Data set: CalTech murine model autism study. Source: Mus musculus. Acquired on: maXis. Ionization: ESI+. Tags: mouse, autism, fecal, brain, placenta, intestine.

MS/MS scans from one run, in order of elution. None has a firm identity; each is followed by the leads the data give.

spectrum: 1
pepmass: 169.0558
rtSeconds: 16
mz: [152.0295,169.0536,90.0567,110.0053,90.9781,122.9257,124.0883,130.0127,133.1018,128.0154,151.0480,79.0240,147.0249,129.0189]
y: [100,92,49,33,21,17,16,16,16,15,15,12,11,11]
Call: Precursor loses NH3 to 152.0295. No formula scored well. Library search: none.

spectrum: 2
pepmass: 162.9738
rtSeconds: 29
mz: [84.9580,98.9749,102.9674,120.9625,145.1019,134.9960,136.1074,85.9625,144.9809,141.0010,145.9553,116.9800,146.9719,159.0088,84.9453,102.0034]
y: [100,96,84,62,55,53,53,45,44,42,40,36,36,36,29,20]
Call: Precursor loses C2H2O to 120.9625. No formula scored well. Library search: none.

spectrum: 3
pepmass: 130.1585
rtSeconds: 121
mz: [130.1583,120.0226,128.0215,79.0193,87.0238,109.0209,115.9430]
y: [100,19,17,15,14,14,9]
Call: Tentative composition C8H20N+.

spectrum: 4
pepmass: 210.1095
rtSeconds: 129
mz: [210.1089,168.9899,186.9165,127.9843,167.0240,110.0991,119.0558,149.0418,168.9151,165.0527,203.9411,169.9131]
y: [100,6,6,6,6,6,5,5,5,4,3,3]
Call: Precursor loses C2H7N to 165.0527. Composition C9H17NNaO3+; not identified further. Another ion of the same compound would help confirm this.

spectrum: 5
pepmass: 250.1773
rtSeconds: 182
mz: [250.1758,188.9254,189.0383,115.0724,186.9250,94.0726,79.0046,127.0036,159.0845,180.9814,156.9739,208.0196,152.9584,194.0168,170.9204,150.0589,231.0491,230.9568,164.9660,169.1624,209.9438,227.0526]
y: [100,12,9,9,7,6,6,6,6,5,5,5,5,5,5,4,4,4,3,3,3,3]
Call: Tentative composition C13H25NNaO2+. Another ion of the same compound would help confirm this.

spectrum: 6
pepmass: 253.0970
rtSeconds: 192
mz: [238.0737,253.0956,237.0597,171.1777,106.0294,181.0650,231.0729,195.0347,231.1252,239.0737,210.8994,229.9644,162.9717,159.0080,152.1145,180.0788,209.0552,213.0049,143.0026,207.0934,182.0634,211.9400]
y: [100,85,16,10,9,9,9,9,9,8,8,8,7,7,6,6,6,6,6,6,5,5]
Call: Likely formula C15H12N2O2 ([M+H]+, ion C15H13N2O2+).

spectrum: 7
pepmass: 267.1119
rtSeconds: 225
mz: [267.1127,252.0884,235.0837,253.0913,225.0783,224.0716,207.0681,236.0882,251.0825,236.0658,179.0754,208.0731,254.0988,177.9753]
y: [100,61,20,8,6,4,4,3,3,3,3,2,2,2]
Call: Likely metal adduct ion.

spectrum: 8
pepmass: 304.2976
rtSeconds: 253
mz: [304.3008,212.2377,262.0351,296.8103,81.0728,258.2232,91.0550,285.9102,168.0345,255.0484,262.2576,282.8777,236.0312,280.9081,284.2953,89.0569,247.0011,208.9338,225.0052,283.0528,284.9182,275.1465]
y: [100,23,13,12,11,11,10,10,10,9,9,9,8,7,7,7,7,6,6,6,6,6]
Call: Main product ions: 212.2377 C14H30N+, 91.0550 C7H7+. [M]+ of C21H38N; a weak lead is Benzododecinium, CCCCCCCCCCCC[N+](C)(C)Cc1ccccc1 or something close to it.

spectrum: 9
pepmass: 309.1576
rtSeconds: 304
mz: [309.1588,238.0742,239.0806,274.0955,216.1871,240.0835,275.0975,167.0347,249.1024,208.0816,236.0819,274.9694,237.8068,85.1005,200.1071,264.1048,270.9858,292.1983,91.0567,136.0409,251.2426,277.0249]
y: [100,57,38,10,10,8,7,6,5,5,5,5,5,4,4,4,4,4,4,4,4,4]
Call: Likely formula C19H20N2O2 ([M+H]+, ion C19H21N2O2+). Class: Anthracenes. This scan alone may not settle the call.
Possible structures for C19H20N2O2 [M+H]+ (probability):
  0.06 1-amino-4-(pentylamino)anthracene-9,10-dione, CCCCCNc1ccc(N)c2c1C(=O)c1ccccc1C2=O
  0.04 CC(C)CCNc1ccc(N)c2c1C(=O)c1ccccc1C2=O (in silico)
  0.90 not listed

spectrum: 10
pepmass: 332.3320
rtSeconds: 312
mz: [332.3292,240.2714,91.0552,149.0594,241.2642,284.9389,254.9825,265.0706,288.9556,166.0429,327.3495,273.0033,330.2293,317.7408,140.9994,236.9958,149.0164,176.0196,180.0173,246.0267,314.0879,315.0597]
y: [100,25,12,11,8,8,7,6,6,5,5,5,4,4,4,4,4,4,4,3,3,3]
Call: Tentative composition C23H42N+.

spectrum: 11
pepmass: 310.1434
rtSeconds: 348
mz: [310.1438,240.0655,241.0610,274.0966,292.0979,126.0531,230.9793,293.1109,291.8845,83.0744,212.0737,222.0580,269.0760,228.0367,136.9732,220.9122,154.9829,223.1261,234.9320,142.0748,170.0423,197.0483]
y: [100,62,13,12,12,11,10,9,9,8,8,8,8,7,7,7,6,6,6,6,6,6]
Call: Likely formula C19H19NO3 ([M+H]+, ion C19H20NO3+).

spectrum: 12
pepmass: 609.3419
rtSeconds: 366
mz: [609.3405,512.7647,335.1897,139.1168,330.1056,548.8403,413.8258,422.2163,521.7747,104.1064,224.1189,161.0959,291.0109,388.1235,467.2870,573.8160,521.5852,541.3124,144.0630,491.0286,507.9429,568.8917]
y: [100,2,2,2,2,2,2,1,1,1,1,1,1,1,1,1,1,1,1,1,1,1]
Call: Tentative composition C34H50NaO8+. Another ion of the same compound would help confirm this.

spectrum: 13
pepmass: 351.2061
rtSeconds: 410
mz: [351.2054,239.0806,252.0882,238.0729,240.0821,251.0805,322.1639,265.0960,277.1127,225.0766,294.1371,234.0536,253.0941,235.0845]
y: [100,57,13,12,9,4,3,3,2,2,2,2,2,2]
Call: Likely 1,4-Bis(butylamino)anthracene-9,10-dione, CCCCNc1ccc(NCCCC)c2c1C(=O)c1ccccc1C2=O or a close isomer (C22H26N2O2, [M+H]+). Class: Anthracenes.
Possible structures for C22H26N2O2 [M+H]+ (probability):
  0.09 1,4-Bis(butylamino)anthracene-9,10-dione, CCCCNc1ccc(NCCCC)c2c1C(=O)c1ccccc1C2=O
  0.09 1-amino-4-(octylamino)anthracene-9,10-dione, CCCCCCCCNc1ccc(N)c2c1C(=O)c1ccccc1C2=O
  0.82 not listed

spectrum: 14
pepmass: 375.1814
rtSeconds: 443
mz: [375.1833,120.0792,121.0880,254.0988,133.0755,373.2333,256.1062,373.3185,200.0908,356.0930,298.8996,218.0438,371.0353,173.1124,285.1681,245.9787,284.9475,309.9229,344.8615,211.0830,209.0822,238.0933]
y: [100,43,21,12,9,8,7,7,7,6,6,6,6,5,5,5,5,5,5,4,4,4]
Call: Tentative composition C22H23N4O2+.

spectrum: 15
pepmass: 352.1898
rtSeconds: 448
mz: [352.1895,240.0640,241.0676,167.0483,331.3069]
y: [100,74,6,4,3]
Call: Tentative composition C22H26NO3+. This scan alone may not settle the call.
